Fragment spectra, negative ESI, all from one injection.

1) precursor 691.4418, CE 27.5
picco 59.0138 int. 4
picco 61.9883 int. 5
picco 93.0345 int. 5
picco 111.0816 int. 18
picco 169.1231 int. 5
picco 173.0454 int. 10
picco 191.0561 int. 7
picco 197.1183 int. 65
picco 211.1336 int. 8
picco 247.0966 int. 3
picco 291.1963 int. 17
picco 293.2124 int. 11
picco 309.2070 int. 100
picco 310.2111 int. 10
By mass alone: 111.0816 C7H11O-, 93.0345 C6H5O-. No confident formula. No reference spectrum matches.

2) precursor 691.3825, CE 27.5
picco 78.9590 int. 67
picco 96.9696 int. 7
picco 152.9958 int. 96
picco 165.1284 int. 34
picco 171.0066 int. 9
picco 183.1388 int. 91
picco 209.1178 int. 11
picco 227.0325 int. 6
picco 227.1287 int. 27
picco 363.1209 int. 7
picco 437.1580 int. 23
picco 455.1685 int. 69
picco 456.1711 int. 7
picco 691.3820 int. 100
Best ion formula, uncertain: C34H60O12P-.
Fragment ions: m/z 691.3820 C34H60O12P- precursor | m/z 227.1287 C12H19O4- | m/z 227.0325 C6H12O7P- | m/z 183.1388 C11H19O2- | m/z 171.0066 C3H8O6P- | m/z 165.1284 C11H17O- | m/z 152.9958 C3H6O5P- | m/z 96.9696 H2O4P- | m/z 78.9590 O3P-

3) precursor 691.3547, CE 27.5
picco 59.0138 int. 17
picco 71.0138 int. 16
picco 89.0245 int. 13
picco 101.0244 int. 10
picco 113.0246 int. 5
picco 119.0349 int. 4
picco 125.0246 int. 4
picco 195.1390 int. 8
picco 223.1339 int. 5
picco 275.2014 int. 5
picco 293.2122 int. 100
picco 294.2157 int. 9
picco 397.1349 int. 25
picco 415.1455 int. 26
Best ion formula, uncertain: C33H55O15-. (p = 0.80).
Fragment ions: m/z 293.2122 C18H29O3- | m/z 223.1339 C13H19O3- | m/z 195.1390 C12H19O2- | m/z 113.0246 C5H5O3- | m/z 101.0244 C4H5O3- | m/z 89.0245 C3H5O3- | m/z 71.0138 C3H3O2- | m/z 59.0138 C2H3O2-

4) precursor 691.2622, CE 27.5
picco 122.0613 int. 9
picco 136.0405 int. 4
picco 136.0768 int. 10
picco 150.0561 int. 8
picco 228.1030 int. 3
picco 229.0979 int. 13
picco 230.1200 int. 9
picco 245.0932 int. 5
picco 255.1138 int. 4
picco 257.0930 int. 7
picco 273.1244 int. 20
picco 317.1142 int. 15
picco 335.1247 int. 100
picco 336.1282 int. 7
Best ion formula, uncertain: C35H39N4O11-.

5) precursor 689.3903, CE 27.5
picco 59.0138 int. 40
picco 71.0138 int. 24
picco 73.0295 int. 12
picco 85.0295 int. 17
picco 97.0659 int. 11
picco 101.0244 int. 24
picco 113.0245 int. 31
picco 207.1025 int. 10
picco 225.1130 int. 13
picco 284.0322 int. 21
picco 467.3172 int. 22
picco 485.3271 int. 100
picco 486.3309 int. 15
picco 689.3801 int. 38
Best ion formula, uncertain: C38H57O11-. (p = 0.79).
Fragment ions: m/z 467.3172 C30H43O4- | m/z 225.1130 C12H17O4- | m/z 207.1025 C12H15O3- | m/z 113.0245 C5H5O3- | m/z 101.0244 C4H5O3- | m/z 97.0659 C6H9O- | m/z 85.0295 C4H5O2- | m/z 73.0295 C3H5O2- | m/z 71.0138 C3H3O2- | m/z 59.0138 C2H3O2-

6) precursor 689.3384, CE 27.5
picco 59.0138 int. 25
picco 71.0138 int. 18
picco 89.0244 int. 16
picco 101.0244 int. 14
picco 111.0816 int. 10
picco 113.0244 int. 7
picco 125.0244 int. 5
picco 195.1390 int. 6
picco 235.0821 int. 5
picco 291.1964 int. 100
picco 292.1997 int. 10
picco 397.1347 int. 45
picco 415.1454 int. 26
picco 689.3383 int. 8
Composition C33H53O15-; not identified further.

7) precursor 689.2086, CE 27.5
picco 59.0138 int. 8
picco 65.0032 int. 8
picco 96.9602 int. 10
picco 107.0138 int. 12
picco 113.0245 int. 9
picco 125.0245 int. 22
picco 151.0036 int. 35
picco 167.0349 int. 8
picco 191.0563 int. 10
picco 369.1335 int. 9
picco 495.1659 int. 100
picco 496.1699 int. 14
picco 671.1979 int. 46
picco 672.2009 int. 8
Best ion formula, uncertain: C33H37O16-.

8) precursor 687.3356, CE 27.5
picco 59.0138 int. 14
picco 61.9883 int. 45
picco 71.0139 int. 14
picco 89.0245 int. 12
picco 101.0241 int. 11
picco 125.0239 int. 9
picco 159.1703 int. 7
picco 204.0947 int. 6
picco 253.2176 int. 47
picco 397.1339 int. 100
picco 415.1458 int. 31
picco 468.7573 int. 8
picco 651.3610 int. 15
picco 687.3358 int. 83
Neutral losses: HCl to 651.3610. By mass alone: 89.0245 C3H5O3-, 71.0139 C3H3O2-, 59.0138 C2H3O2-. No confident formula. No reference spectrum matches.

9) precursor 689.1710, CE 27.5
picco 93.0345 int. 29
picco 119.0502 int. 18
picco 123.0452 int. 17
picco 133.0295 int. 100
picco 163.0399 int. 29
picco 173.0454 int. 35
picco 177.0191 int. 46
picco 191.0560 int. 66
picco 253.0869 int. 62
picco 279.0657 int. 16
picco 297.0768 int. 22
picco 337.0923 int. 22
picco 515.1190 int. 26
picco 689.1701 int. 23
By mass alone: 123.0452 C7H7O2-, 119.0502 C8H7O-, 93.0345 C6H5O-. Often a marker: 93.0345 (phenolate); isomers are possible. No confident formula. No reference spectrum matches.

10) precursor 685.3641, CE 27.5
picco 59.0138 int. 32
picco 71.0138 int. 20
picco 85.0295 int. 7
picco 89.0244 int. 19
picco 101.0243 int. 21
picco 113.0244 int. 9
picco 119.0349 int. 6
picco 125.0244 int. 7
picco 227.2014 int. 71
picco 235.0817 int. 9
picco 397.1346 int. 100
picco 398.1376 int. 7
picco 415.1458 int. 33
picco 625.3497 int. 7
Composition C31H57O16-; not identified further. (p = 0.96).
Fragment ions: m/z 415.1458 C15H27O13- | m/z 227.2014 C14H27O2- | m/z 125.0244 C6H5O3- | m/z 119.0349 C4H7O4- | m/z 113.0244 C5H5O3- | m/z 101.0243 C4H5O3- | m/z 89.0244 C3H5O3- | m/z 85.0295 C4H5O2- | m/z 71.0138 C3H3O2- | m/z 59.0138 C2H3O2-

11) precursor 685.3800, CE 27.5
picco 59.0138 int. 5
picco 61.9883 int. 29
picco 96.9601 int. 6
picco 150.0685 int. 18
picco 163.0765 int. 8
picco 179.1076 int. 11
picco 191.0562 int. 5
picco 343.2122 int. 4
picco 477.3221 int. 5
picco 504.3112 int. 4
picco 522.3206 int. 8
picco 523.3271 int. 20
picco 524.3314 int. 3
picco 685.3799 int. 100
Best ion formula, uncertain: C35H57O13-. (p = 0.81).
Fragment ions: m/z 685.3799 C35H57O13- precursor | m/z 522.3206 C29H46O8-• | m/z 504.3112 C29H44O7-• | m/z 477.3221 C28H45O6- | m/z 191.0562 C7H11O6- | m/z 179.1076 C11H15O2- | m/z 163.0765 C10H11O2- | m/z 150.0685 C9H10O2-• | m/z 59.0138 C2H3O2-

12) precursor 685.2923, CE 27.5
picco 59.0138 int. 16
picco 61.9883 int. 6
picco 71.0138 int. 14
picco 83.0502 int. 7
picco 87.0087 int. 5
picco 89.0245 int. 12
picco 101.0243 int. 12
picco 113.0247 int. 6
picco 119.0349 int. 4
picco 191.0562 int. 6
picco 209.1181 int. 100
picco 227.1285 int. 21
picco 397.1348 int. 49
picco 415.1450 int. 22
Likely formula C28H48O16 ([M+HCOO]-, ion C29H49O18-). (p = 0.78).
Fragment ions: m/z 209.1181 C12H17O3- | m/z 191.0562 C7H11O6- | m/z 119.0349 C4H7O4- | m/z 113.0247 C5H5O3- | m/z 101.0243 C4H5O3- | m/z 89.0245 C3H5O3- | m/z 87.0087 C3H3O3- | m/z 83.0502 C5H7O- | m/z 71.0138 C3H3O2- | m/z 59.0138 C2H3O2-

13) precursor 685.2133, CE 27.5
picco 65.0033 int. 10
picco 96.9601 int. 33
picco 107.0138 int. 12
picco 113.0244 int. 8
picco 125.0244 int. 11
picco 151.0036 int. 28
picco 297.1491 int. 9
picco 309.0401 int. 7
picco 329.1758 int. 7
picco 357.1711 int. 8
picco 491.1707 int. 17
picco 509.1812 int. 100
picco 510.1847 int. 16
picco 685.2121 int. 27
Neutral losses: C6H8O6 to 509.1812. By mass alone: 125.0244 C6H5O3-, 113.0244 C5H5O3-. No confident formula. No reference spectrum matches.

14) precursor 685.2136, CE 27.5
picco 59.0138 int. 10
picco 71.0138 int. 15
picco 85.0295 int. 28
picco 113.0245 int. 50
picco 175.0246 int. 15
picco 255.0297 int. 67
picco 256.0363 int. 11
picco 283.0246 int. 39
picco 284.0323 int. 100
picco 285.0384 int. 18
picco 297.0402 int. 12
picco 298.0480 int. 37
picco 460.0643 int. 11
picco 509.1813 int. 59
Best ion formula, uncertain: C34H37O15-.

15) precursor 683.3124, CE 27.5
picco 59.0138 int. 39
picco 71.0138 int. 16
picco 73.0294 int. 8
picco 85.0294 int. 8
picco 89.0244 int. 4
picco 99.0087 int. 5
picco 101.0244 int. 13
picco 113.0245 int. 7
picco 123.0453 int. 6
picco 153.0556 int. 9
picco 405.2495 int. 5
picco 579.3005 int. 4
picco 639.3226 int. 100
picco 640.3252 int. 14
By mass alone: 123.0453 C7H7O2-, 113.0245 C5H5O3-, 101.0244 C4H5O3-, 85.0294 C4H5O2-, 73.0294 C3H5O2-, 71.0138 C3H3O2-, 59.0138 C2H3O2-. No confident formula. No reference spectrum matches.

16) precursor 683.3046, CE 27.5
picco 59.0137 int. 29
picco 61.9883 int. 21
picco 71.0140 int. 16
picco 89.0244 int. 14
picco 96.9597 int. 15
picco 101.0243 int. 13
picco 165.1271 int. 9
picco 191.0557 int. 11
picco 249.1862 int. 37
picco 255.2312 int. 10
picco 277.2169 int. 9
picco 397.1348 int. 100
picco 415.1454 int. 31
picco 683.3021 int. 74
By mass alone: 101.0243 C4H5O3-, 89.0244 C3H5O3-, 71.0140 C3H3O2-, 59.0137 C2H3O2-. No confident formula. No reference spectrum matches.

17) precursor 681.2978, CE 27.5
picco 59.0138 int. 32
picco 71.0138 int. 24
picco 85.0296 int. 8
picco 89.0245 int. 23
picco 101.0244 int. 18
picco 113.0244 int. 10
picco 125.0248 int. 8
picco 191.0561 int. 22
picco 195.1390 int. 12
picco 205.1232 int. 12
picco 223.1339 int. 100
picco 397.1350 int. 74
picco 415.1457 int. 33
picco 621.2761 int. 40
By mass alone: 125.0248 C6H5O3-, 113.0244 C5H5O3-, 101.0244 C4H5O3-, 89.0245 C3H5O3-, 85.0296 C4H5O2-, 71.0138 C3H3O2-, 59.0138 C2H3O2-. Often a marker: 89.0245 (lactate); isomers are possible. No confident formula. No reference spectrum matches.

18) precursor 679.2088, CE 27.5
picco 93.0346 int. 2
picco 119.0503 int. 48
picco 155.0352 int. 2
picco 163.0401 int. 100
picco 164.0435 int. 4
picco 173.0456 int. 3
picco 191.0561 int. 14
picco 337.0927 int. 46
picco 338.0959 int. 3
By mass alone: 119.0503 C8H7O-. No confident formula. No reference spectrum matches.

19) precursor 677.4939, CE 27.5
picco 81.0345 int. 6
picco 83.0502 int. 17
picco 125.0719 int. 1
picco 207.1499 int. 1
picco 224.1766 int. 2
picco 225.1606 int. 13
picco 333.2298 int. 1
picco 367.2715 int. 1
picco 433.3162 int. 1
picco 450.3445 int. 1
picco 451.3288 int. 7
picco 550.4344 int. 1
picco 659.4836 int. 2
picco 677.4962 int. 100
Best ion formula, uncertain: C36H65N6O6-. (p = 0.81).
Fragment ions: m/z 677.4962 C36H65N6O6- precursor | m/z 550.4344 C30H56N5O4- | m/z 433.3162 C19H41N6O5- | m/z 367.2715 C19H35N4O3- | m/z 225.1606 C10H19N5O-• | m/z 224.1766 C12H22N3O- | m/z 125.0719 C6H9N2O- | m/z 83.0502 C5H7O- | m/z 81.0345 C5H5O-

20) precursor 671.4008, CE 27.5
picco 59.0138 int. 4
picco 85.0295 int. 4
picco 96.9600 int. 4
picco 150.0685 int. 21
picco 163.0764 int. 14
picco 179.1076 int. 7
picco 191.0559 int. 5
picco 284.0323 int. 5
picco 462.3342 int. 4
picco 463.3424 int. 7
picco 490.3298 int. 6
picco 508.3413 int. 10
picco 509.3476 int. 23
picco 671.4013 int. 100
Composition C35H59O12-; not identified further. Likely class: Prenol lipids. (p = 0.94).
Fragment ions: m/z 671.4013 C35H59O12- precursor | m/z 508.3413 C29H48O7-• | m/z 191.0559 C7H11O6- | m/z 179.1076 C11H15O2- | m/z 163.0764 C10H11O2- | m/z 150.0685 C9H10O2-• | m/z 85.0295 C4H5O2- | m/z 59.0138 C2H3O2-

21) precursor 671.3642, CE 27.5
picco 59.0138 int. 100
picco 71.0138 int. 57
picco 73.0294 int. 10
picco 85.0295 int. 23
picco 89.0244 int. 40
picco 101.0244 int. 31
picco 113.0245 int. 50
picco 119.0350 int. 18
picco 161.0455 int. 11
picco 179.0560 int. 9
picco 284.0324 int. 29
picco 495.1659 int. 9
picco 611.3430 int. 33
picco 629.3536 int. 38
Best ion formula, uncertain: C34H55O13-. (p = 0.88).
Fragment ions: m/z 179.0560 C6H11O6- | m/z 161.0455 C6H9O5- | m/z 119.0350 C4H7O4- | m/z 113.0245 C5H5O3- | m/z 101.0244 C4H5O3- | m/z 89.0244 C3H5O3- | m/z 85.0295 C4H5O2- | m/z 73.0294 C3H5O2- | m/z 71.0138 C3H3O2- | m/z 59.0138 C2H3O2-

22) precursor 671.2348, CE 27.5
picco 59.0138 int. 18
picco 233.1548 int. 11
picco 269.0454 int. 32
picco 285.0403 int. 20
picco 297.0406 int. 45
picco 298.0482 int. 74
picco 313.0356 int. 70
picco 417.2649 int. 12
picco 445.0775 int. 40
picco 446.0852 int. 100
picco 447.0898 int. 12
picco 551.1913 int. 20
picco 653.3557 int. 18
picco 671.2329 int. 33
Likely formula C34H40O14 ([M-H]-, ion C34H39O14-).

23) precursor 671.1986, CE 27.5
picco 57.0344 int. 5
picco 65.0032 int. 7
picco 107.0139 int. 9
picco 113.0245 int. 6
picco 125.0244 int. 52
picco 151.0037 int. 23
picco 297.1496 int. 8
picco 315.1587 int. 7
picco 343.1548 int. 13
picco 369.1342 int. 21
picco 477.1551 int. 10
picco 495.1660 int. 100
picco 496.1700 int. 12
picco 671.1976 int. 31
Likely formula C33H36O15 ([M-H]-, ion C33H35O15-).

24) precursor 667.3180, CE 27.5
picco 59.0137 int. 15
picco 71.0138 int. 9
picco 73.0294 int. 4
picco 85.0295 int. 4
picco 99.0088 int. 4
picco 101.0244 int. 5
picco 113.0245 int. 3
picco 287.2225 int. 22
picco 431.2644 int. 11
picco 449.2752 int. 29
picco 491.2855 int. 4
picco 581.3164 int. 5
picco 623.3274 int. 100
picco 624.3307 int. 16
Likely formula C30H52O16 ([M-H]-, ion C30H51O16-).

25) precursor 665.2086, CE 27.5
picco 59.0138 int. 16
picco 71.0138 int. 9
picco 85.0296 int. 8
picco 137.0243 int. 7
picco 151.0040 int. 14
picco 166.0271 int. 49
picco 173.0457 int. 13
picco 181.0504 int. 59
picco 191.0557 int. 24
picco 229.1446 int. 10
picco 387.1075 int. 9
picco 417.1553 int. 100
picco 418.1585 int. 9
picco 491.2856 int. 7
Likely formula C31H38O16 ([M-H]-, ion C31H37O16-). Likely class: Lignan glycosides. (p = 0.94).
Fragment ions: m/z 229.1446 C12H21O4- | m/z 191.0557 C7H11O6- | m/z 181.0504 C9H9O4- | m/z 173.0457 C7H9O5- | m/z 166.0271 C8H6O4-• | m/z 137.0243 C7H5O3- | m/z 85.0296 C4H5O2- | m/z 71.0138 C3H3O2- | m/z 59.0138 C2H3O2-
Chance of each structure for C31H38O16 [M-H]-: 0.16 COc1cc(C2OCC3C(c4cc(OC)c(OC5OC(COC(=O)CC(=O)O)C(O)C(O)C5O)c(OC)c4)OCC23)cc(OC)c1O (in silico) | 0.84 none of these

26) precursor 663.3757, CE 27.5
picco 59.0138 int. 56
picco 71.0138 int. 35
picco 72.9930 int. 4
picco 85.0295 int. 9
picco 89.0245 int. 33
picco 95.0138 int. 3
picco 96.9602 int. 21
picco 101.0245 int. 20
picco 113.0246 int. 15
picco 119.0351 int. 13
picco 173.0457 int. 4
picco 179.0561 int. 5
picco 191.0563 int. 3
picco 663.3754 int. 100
Tentatively Medicagenic acid 3-O-beta-D-glucoside, CC1(C)CCC2(C(=O)O)CCC3(C)C(=CCC4C5(C)CC(O)C(OC6OC(CO)C(O)C(O)C6O)C(C)(C(=O)O)C5CCC43C)C2C1 or a related isomer (C36H56O11, [M-H]-). (p = 0.61).
Fragment ions: m/z 663.3754 C36H55O11- precursor | m/z 191.0563 C7H11O6- | m/z 179.0561 C6H11O6- | m/z 173.0457 C7H9O5- | m/z 119.0351 C4H7O4- | m/z 113.0246 C5H5O3- | m/z 101.0245 C4H5O3- | m/z 95.0138 C5H3O2- | m/z 89.0245 C3H5O3- | m/z 85.0295 C4H5O2- | m/z 72.9930 C2HO3- | m/z 71.0138 C3H3O2- | m/z 59.0138 C2H3O2-

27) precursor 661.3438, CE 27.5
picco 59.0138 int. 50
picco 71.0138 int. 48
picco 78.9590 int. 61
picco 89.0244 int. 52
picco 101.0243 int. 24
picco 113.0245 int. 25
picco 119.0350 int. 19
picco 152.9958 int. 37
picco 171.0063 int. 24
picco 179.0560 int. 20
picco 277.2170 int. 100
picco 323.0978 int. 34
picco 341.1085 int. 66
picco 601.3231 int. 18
Likely formula C30H50O12 ([M+CH3COO]-, ion C32H53O14-).

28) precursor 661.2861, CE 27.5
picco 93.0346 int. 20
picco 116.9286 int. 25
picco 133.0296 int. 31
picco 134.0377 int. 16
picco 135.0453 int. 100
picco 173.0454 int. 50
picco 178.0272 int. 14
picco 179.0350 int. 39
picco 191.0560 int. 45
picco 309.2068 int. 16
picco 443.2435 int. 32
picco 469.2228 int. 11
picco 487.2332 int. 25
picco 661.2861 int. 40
Likely formula C34H46O13 ([M-H]-, ion C34H45O13-). (p = 0.88).
Fragment ions: m/z 661.2861 C34H45O13- precursor | m/z 191.0560 C7H11O6- | m/z 179.0350 C9H7O4- | m/z 178.0272 C9H6O4-• | m/z 173.0454 C7H9O5- | m/z 135.0453 C8H7O2- | m/z 134.0377 C8H6O2-• | m/z 133.0296 C8H5O2- | m/z 93.0346 C6H5O-

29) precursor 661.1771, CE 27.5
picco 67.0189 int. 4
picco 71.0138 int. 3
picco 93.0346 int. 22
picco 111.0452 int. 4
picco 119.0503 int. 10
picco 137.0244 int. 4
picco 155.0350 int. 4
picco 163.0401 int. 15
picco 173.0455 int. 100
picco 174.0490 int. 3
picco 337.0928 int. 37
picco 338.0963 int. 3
Likely formula C31H34O16 ([M-H]-, ion C31H33O16-). Likely class: Organooxygen compounds. (p = 0.88).
Fragment ions: m/z 173.0455 C7H9O5- | m/z 163.0401 C9H7O3- | m/z 155.0350 C7H7O4- | m/z 119.0503 C8H7O- | m/z 111.0452 C6H7O2- | m/z 93.0346 C6H5O- | m/z 67.0189 C4H3O-

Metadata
Organism listed for the study: Broussonetia papyrifera
Mass spectrometer: Q Exactive
Dataset: Reference metabolome of Broussonetia papyrifera, several tissues, redundant spectra removed
